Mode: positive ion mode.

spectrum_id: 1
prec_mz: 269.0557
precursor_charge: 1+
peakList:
  - {x: 269.0554, relInt: 100, assignment: "C14H9N2O4+ (precursor)"}
  - {x: 251.0447, relInt: 43}
  - {x: 241.0603, relInt: 1}
  - {x: 226.0372, relInt: 2}
  - {x: 223.0501, relInt: 6, assignment: "C13H7N2O2+ (CH2O2 lost)"}
  - {x: 212.0580, relInt: 2}
  - {x: 211.0499, relInt: 4, assignment: "C12H7N2O2+ (C2H2O2 lost)"}
  - {x: 207.0552, relInt: 2}
  - {x: 194.0478, relInt: 2}
  - {x: 179.0601, relInt: 12, assignment: "C12H7N2+ (C2H2O4 lost)"}
Annotation: [M+H]+ of C14H8N2O4; best candidate, uncertain: Phenazine-1,6-dicarboxylic acid, O=C(O)c1cccc2nc3c(C(=O)O)cccc3nc12. Class: Diazanaphthalenes. Estimated probability 0.69. Retention time: 121 s.
Structure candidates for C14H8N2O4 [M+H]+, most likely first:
0.69 Phenazine-1,6-dicarboxylic acid, O=C(O)c1cccc2nc3c(C(=O)O)cccc3nc12
0.31 something else

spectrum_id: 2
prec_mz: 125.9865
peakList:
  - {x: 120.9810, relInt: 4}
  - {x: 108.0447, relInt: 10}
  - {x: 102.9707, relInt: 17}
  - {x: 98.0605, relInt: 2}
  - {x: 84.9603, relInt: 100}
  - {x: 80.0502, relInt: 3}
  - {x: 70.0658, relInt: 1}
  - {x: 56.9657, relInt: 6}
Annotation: Probably not a sample metabolite as such: calcium adduct ion, CaC3H4NO2+. Estimated probability 0.65. Retention time: 126 s.

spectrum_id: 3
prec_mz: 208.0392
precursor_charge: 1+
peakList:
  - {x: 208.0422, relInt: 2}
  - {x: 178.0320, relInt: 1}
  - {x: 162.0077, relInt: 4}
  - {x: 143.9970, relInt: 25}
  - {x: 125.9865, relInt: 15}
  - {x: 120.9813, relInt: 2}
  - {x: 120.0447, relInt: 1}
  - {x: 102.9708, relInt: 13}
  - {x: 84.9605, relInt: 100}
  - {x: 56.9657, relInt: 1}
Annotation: Probably not a sample metabolite as such: calcium adduct ion, CaC7H10N3O2+. Estimated probability 0.80. Retention time: 126 s.

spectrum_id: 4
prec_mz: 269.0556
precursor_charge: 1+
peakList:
  - {x: 269.0555, relInt: 100, assignment: "C14H9N2O4+ (precursor)"}
  - {x: 251.0448, relInt: 77}
  - {x: 241.0602, relInt: 2}
  - {x: 226.0366, relInt: 2}
  - {x: 223.0501, relInt: 9, assignment: "C13H7N2O2+ (CH2O2 lost)"}
  - {x: 212.0577, relInt: 2}
  - {x: 211.0501, relInt: 4, assignment: "C12H7N2O2+ (C2H2O2 lost)"}
  - {x: 207.0554, relInt: 2}
  - {x: 194.0472, relInt: 3}
  - {x: 179.0601, relInt: 19, assignment: "C12H7N2+ (C2H2O4 lost)"}
Annotation: [M+H]+ of C14H8N2O4; best candidate, uncertain: Phenazine-1,6-dicarboxylic acid, O=C(O)c1cccc2nc3c(C(=O)O)cccc3nc12. Class: Diazanaphthalenes. Estimated probability 0.69. Retention time: 123 s.
Structure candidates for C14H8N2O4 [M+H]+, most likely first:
0.69 Phenazine-1,6-dicarboxylic acid, O=C(O)c1cccc2nc3c(C(=O)O)cccc3nc12
0.31 something else

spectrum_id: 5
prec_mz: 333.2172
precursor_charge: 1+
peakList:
  - {x: 333.2168, relInt: 54, assignment: "C19H29N2O3+ (precursor)"}
  - {x: 140.1433, relInt: 100, assignment: "C9H18N+"}
  - {x: 86.0967, relInt: 1}
  - {x: 84.0812, relInt: 3}
  - {x: 70.0659, relInt: 11, assignment: "C4H8N+"}
Annotation: Tentatively CCCCCN1CCCC1C(=O)NC(Cc1ccccc1)C(=O)O or a related isomer (C19H28N2O3, [M+H]+). Class: Carboxylic acids and derivatives. Estimated probability 0.51. Retention time: 129 s.
Structure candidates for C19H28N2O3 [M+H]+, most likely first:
0.51 CCCCCN1CCCC1C(=O)NC(Cc1ccccc1)C(=O)O
0.49 something else

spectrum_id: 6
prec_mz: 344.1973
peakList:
  - {x: 344.1964, relInt: 17, assignment: "C19H26N3O3+ (precursor)"}
  - {x: 231.1701, relInt: 13}
  - {x: 213.1599, relInt: 32, assignment: "C11H21N2O2+"}
  - {x: 199.1807, relInt: 7}
  - {x: 185.1650, relInt: 31, assignment: "C10H21N2O+"}
  - {x: 158.0965, relInt: 46, assignment: "C11H12N+"}
  - {x: 141.1022, relInt: 8, assignment: "C7H13N2O+"}
  - {x: 86.0971, relInt: 100, assignment: "C5H12N+"}
  - {x: 72.0816, relInt: 41, assignment: "C4H10N+"}
  - {x: 70.0660, relInt: 10, assignment: "C4H8N+"}
Annotation: Ion C19H26N3O3+, likely [M+H]+ of C19H25N3O3; structure open. A better scan would help confirm this. Estimated probability 0.90. Retention time: 111 s.
Structure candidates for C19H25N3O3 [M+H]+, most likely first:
0.10 CCC(C)C(NC(=O)C1Cc2c([nH]c3ccccc23)C(C)N1)C(=O)O (in silico)
0.03 CC(C)CC(NC(=O)C1Cc2c([nH]c3ccccc23)C(C)N1)C(=O)O (in silico)
0.87 something else

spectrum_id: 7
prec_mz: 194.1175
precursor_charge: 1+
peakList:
  - {x: 194.1174, relInt: 100, assignment: "C11H16NO2+ (precursor)"}
  - {x: 170.9579, relInt: 1}
  - {x: 152.0706, relInt: 2}
  - {x: 135.0441, relInt: 61, assignment: "C8H7O2+ (C3H9N lost)"}
  - {x: 130.0165, relInt: 1}
  - {x: 107.0493, relInt: 5, assignment: "C7H7O+ (C4H9NO lost)"}
  - {x: 86.0971, relInt: 1}
  - {x: 81.0453, relInt: 1}
  - {x: 59.0737, relInt: 1}
  - {x: 58.0660, relInt: 15, assignment: "C3H8N+"}
Annotation: [M]+ of C11H16NO2; best candidate, uncertain: (4-carboxyphenyl)methyl-trimethylazanium, C[N+](C)(C)Cc1ccc(C(=O)O)cc1. Estimated probability 0.58. Retention time: 127 s.
Structure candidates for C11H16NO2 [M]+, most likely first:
0.58 (4-carboxyphenyl)methyl-trimethylazanium, C[N+](C)(C)Cc1ccc(C(=O)O)cc1
0.06 (3-carboxyphenyl)methyl-trimethylazanium, C[N+](C)(C)Cc1cccc(C(=O)O)c1
0.36 something else

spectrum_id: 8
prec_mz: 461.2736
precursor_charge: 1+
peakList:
  - {x: 461.2735, relInt: 100, assignment: "C22H38N4NaO5+ (precursor)"}
  - {x: 364.2223, relInt: 4, assignment: "C17H31N3NaO4+ (C5H7NO lost)"}
  - {x: 348.1893, relInt: 28, assignment: "C16H27N3NaO4+"}
  - {x: 251.1366, relInt: 15, assignment: "C11H20N2NaO3+"}
  - {x: 235.1047, relInt: 4, assignment: "C7H15N4O5+"}
  - {x: 233.1262, relInt: 2, assignment: "C11H18N2NaO2+"}
  - {x: 229.1551, relInt: 1, assignment: "C11H21N2O3+"}
  - {x: 154.0845, relInt: 3, assignment: "C6H13NNaO2+"}
  - {x: 138.0527, relInt: 10, assignment: "C5H9NNaO2+"}
  - {x: 70.0659, relInt: 5, assignment: "C4H8N+"}
Annotation: Ion C22H38N4NaO5+, likely [M+Na]+ of C22H38N4O5; structure open. Estimated probability 0.84. Retention time: 108 s.
Structure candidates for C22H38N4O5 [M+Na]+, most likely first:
0.05 CC(C)CC(N)C(=O)N1CCCC1C(=O)N1CCCC1C(=O)NC(CC(C)C)C(=O)O
0.04 CCC(C)C(N)C(=O)N1CCCC1C(=O)N1CCCC1C(=O)NC(C(=O)O)C(C)CC (in silico)
0.04 CCC(C)C(N)C(=O)N1CCCC1C(=O)N1CCCC1C(=O)NC(CC(C)C)C(=O)O (in silico)
0.87 something else

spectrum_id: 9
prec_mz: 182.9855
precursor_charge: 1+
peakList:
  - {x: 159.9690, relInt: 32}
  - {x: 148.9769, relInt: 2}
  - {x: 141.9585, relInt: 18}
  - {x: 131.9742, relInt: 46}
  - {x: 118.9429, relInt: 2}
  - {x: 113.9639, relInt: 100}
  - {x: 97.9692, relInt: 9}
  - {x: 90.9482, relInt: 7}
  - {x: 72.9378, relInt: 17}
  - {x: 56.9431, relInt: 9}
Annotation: Reads as inorganic or metal-containing ion. Estimated probability 0.80. Retention time: 115 s.

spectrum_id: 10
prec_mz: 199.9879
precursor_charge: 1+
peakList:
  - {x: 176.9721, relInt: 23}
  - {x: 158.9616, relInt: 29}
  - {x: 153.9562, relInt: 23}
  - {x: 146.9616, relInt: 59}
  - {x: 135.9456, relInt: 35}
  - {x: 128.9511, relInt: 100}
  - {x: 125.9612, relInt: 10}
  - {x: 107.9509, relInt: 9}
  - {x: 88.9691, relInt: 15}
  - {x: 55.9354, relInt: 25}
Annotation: Reads as inorganic or metal-containing ion. Estimated probability 0.80. Retention time: 127 s.

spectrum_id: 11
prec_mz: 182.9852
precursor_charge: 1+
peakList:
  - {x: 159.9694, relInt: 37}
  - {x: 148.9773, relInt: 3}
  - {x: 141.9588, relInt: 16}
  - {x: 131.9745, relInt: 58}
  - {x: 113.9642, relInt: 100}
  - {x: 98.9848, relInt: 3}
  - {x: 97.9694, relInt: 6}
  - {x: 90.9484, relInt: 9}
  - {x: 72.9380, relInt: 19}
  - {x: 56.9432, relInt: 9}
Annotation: Reads as inorganic or metal-containing ion. Estimated probability 0.80. Retention time: 127 s.

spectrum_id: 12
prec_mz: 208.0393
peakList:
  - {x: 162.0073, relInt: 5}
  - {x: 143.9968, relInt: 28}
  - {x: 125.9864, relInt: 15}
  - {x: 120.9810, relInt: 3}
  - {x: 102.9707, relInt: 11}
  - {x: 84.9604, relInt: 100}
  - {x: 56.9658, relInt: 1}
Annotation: Probably not a sample metabolite as such: calcium adduct ion, CaC7H10N3O2+. Estimated probability 0.80. Retention time: 121 s.

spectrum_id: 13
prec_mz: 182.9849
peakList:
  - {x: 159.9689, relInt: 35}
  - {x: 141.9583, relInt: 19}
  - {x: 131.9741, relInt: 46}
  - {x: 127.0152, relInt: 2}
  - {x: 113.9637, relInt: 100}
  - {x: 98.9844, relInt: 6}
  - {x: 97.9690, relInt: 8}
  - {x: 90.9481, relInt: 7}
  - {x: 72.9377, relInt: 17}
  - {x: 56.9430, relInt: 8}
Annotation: Reads as inorganic or metal-containing ion. Estimated probability 0.80. Retention time: 125 s.

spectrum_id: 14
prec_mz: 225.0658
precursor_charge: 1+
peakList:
  - {x: 225.0657, relInt: 100, assignment: "C13H9N2O2+ (precursor)"}
  - {x: 207.0553, relInt: 66, assignment: "C13H7N2O+ (H2O lost)"}
  - {x: 201.9735, relInt: 1}
  - {x: 197.0710, relInt: 1}
  - {x: 179.0603, relInt: 18, assignment: "C12H7N2+ (CH2O2 lost)"}
  - {x: 159.9688, relInt: 1}
  - {x: 113.9636, relInt: 1}
Annotation: Likely phenazine-1-carboxylic acid, O=C(O)c1cccc2nc3ccccc3nc12 (C13H8N2O2, [M+H]+). Class: Diazanaphthalenes. Estimated probability 0.90. Retention time: 127 s.
Structure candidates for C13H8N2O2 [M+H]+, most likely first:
0.90 phenazine-1-carboxylic acid, O=C(O)c1cccc2nc3ccccc3nc12
0.10 something else

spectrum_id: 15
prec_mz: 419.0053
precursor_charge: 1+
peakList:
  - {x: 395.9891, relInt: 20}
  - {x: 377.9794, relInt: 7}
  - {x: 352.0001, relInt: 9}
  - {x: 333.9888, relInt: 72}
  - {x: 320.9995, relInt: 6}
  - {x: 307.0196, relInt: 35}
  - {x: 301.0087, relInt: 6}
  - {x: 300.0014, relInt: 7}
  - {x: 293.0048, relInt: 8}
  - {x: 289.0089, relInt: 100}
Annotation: Probably not a sample metabolite as such: iron adduct ion, FeC17H15O9+. Estimated probability 0.53. Retention time: 120 s.

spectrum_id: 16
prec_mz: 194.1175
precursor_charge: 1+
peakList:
  - {x: 194.1173, relInt: 100, assignment: "C11H16NO2+ (precursor)"}
  - {x: 170.9584, relInt: 1}
  - {x: 152.0704, relInt: 1}
  - {x: 135.0440, relInt: 57, assignment: "C8H7O2+ (C3H9N lost)"}
  - {x: 130.0167, relInt: 1}
  - {x: 107.0493, relInt: 3, assignment: "C7H7O+ (C4H9NO lost)"}
  - {x: 86.0970, relInt: 1}
  - {x: 58.0660, relInt: 15, assignment: "C3H8N+"}
Annotation: [M]+ of C11H16NO2; best candidate, uncertain: (4-carboxyphenyl)methyl-trimethylazanium, C[N+](C)(C)Cc1ccc(C(=O)O)cc1. Estimated probability 0.58. Retention time: 130 s.
Structure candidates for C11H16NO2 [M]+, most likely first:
0.58 (4-carboxyphenyl)methyl-trimethylazanium, C[N+](C)(C)Cc1ccc(C(=O)O)cc1
0.06 (3-carboxyphenyl)methyl-trimethylazanium, C[N+](C)(C)Cc1cccc(C(=O)O)c1
0.36 something else

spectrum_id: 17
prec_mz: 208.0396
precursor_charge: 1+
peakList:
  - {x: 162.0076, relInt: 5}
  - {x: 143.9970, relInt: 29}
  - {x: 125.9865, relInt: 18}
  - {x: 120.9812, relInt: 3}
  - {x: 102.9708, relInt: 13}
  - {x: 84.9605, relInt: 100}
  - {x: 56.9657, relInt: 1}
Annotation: Probably not a sample metabolite as such: calcium adduct ion, CaC7H10N3O2+. Estimated probability 0.80. Retention time: 115 s.

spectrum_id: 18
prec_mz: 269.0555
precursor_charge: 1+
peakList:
  - {x: 269.0552, relInt: 100, assignment: "C14H9N2O4+ (precursor)"}
  - {x: 251.0447, relInt: 75}
  - {x: 226.0371, relInt: 2}
  - {x: 223.0500, relInt: 6, assignment: "C13H7N2O2+ (CH2O2 lost)"}
  - {x: 212.0569, relInt: 2}
  - {x: 211.0499, relInt: 4, assignment: "C12H7N2O2+ (C2H2O2 lost)"}
  - {x: 207.0551, relInt: 2}
  - {x: 194.0468, relInt: 4}
  - {x: 179.0600, relInt: 18, assignment: "C12H7N2+ (C2H2O4 lost)"}
Annotation: [M+H]+ of C14H8N2O4; best candidate, uncertain: Phenazine-1,6-dicarboxylic acid, O=C(O)c1cccc2nc3c(C(=O)O)cccc3nc12. Class: Diazanaphthalenes. Estimated probability 0.69. Retention time: 125 s.
Structure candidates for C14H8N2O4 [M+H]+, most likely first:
0.69 Phenazine-1,6-dicarboxylic acid, O=C(O)c1cccc2nc3c(C(=O)O)cccc3nc12
0.31 something else

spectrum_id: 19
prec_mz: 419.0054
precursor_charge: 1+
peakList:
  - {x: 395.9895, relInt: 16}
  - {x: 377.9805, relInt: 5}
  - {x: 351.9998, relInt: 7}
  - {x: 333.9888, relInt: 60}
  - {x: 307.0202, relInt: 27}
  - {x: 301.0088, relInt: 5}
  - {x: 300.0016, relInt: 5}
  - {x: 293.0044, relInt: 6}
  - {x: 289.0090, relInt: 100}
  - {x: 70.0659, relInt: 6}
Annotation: Probably not a sample metabolite as such: iron adduct ion, FeC17H15O9+. Estimated probability 0.53. Retention time: 122 s.

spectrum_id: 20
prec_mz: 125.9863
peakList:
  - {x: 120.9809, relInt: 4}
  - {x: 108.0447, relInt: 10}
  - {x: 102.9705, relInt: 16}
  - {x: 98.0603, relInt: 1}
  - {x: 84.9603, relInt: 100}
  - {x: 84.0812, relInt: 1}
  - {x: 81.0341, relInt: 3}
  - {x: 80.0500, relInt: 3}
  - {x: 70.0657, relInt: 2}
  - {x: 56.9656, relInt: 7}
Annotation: Probably not a sample metabolite as such: calcium adduct ion, CaC3H4NO2+. Estimated probability 0.65. Retention time: 116 s.

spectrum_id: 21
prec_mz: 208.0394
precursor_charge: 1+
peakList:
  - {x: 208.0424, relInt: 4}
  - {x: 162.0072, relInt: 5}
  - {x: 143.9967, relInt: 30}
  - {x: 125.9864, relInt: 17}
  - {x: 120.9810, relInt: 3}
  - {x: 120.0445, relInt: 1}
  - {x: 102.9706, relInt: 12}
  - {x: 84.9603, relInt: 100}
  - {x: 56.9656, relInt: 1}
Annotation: Probably not a sample metabolite as such: calcium adduct ion, CaC7H10N3O2+. Estimated probability 0.80. Retention time: 123 s.

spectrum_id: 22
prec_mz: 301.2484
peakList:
  - {x: 301.2474, relInt: 36, assignment: "C16H33N2O3+ (precursor)"}
  - {x: 142.1590, relInt: 100, assignment: "C9H20N+"}
  - {x: 141.1465, relInt: 2}
  - {x: 140.1432, relInt: 4}
  - {x: 126.0914, relInt: 1}
  - {x: 86.0970, relInt: 18, assignment: "C5H12N+"}
  - {x: 72.0815, relInt: 7, assignment: "C4H10N+"}
  - {x: 58.0660, relInt: 2}
Annotation: Ion C16H33N2O3+, likely [M+H]+ of C16H32N2O3; structure open. Class: Carboxylic acids and derivatives. Estimated probability 0.89. Retention time: 126 s.
Structure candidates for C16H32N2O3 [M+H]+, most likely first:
0.11 CCCCN(C)C(C(=O)NC(C(=O)O)C(C)CC)C(C)C
0.07 CCCCN(CC)C(C)(C)C(=O)NC(C(=O)O)C(C)CC
0.06 CCC(C)C(NC(=O)CN(CC(C)C)CC(C)C)C(=O)O
0.05 2-[[2-(dibutylamino)acetyl]amino]-3-methylpentanoic acid, CCCCN(CCCC)CC(=O)NC(C(=O)O)C(C)CC
0.71 something else

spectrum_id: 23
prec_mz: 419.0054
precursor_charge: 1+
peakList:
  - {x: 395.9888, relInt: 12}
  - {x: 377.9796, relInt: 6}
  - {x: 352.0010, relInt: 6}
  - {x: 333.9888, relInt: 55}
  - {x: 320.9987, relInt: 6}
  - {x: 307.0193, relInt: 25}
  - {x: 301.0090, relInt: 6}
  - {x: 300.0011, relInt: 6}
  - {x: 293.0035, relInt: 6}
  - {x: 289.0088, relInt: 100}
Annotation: Probably not a sample metabolite as such: iron adduct ion, FeC17H15O9+. Estimated probability 0.53. Retention time: 129 s.

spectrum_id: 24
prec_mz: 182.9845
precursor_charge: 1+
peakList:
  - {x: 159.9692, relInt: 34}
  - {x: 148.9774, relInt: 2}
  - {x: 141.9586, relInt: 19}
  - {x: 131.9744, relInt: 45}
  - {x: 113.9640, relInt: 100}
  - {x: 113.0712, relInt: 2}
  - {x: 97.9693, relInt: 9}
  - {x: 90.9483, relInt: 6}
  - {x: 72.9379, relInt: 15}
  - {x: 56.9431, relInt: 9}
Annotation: Reads as inorganic or metal-containing ion. Estimated probability 0.80. Retention time: 112 s.

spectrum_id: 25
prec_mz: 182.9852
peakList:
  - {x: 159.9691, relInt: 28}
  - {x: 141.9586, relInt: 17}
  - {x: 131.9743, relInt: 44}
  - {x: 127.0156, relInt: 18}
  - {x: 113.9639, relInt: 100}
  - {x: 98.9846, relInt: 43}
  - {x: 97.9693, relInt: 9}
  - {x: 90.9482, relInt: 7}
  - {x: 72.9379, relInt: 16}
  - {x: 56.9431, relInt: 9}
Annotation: Reads as inorganic or metal-containing ion. Estimated probability 0.80. Retention time: 122 s.

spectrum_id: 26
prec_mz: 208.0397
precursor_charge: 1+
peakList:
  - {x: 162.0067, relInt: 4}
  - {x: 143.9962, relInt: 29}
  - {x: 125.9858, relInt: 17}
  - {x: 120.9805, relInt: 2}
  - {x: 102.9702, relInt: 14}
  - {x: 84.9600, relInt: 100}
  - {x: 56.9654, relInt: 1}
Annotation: Probably not a sample metabolite as such: calcium adduct ion, CaC7H10N3O2+. Estimated probability 0.80. Retention time: 112 s.

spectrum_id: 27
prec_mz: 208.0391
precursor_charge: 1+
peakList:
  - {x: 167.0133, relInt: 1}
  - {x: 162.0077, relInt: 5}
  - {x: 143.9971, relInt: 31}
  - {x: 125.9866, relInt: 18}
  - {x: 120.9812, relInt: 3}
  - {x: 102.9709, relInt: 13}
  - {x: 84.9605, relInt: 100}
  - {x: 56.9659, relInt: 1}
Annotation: Probably not a sample metabolite as such: calcium adduct ion, CaC7H10N3O2+. Estimated probability 0.80. Retention time: 117 s.

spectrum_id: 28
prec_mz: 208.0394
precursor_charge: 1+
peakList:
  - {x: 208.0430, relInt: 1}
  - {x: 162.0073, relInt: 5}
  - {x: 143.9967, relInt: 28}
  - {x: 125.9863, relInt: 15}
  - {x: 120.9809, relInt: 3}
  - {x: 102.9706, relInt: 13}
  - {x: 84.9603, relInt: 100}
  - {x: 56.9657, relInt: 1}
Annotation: Probably not a sample metabolite as such: calcium adduct ion, CaC7H10N3O2+. Estimated probability 0.80. Retention time: 129 s.

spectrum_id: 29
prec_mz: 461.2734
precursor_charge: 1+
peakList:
  - {x: 461.2735, relInt: 100, assignment: "C22H38N4NaO5+ (precursor)"}
  - {x: 348.1893, relInt: 35, assignment: "C16H27N3NaO4+"}
  - {x: 263.1382, relInt: 1}
  - {x: 251.1364, relInt: 16}
  - {x: 235.1051, relInt: 5, assignment: "C10H16N2NaO3+"}
  - {x: 233.1267, relInt: 2, assignment: "C11H18N2NaO2+"}
  - {x: 229.1543, relInt: 2, assignment: "C11H21N2O3+"}
  - {x: 154.0833, relInt: 2}
  - {x: 138.0527, relInt: 10, assignment: "C5H9NNaO2+"}
  - {x: 70.0659, relInt: 7, assignment: "C4H8N+"}
Annotation: Ion C22H38N4NaO5+, likely [M+Na]+ of C22H38N4O5; structure open. Estimated probability 0.85. Retention time: 105 s.
Structure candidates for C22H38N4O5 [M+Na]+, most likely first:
0.05 CC(C)CC(N)C(=O)N1CCCC1C(=O)N1CCCC1C(=O)NC(CC(C)C)C(=O)O
0.04 CCC(C)C(N)C(=O)N1CCCC1C(=O)N1CCCC1C(=O)NC(C(=O)O)C(C)CC (in silico)
0.04 CCC(C)C(N)C(=O)N1CCCC1C(=O)N1CCCC1C(=O)NC(CC(C)C)C(=O)O (in silico)
0.87 something else

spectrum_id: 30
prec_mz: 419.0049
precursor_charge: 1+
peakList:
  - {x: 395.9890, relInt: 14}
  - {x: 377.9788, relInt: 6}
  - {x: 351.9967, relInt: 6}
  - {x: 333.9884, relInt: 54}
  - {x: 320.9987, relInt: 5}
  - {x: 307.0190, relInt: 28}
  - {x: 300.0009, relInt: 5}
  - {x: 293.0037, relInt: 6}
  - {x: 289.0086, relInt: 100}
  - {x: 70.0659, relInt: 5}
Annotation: Probably not a sample metabolite as such: iron adduct ion, FeC17H15O9+. Estimated probability 0.53. Retention time: 117 s.

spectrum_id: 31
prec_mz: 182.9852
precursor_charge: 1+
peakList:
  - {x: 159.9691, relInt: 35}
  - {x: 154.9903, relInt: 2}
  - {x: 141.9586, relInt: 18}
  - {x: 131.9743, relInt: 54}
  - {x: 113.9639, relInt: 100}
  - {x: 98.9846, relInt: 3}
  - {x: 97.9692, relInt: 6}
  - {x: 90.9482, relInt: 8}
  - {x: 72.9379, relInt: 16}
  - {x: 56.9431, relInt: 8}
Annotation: Reads as inorganic or metal-containing ion. Estimated probability 0.80. Retention time: 130 s.

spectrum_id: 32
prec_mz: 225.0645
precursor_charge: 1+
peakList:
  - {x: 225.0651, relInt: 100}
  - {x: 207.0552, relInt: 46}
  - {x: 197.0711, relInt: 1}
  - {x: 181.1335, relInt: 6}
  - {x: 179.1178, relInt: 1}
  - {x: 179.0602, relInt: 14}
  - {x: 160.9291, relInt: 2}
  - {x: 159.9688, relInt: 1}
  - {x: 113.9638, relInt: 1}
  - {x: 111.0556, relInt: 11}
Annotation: Ion formula probably C11H10N2NaO2+. Another ion of the same compound would help confirm this. Retention time: 119 s.

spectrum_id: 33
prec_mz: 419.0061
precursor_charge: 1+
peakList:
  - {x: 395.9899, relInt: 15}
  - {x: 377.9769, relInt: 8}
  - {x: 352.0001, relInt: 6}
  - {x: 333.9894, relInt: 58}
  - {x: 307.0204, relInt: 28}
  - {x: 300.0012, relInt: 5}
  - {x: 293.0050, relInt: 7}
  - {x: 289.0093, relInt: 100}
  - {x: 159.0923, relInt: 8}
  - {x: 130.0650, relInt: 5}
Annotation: Probably not a sample metabolite as such: iron adduct ion, FeC17H15O9+. Estimated probability 0.53. Retention time: 114 s.

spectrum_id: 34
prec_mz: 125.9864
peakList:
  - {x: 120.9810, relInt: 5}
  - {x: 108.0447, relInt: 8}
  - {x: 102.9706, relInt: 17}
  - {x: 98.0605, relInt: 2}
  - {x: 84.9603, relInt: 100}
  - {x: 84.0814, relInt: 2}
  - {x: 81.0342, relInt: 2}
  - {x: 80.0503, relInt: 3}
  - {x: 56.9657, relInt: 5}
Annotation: Probably not a sample metabolite as such: calcium adduct ion, CaC3H4NO2+. Estimated probability 0.65. Retention time: 129 s.

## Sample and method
Organism or sample type: Pseudomonas aeruginosa
Mass spectrometer: Q Exactive Focus
Preparation in this study: UHPLC-HRMS on a Q Exactive Focus in positive ionisation mode.
Strain: PA14
Method: UHPLC-HRMS Q Exactive Focus positive mode
Genotype: M1 mutant
Study: PA M1 PA14 dataset workshop material
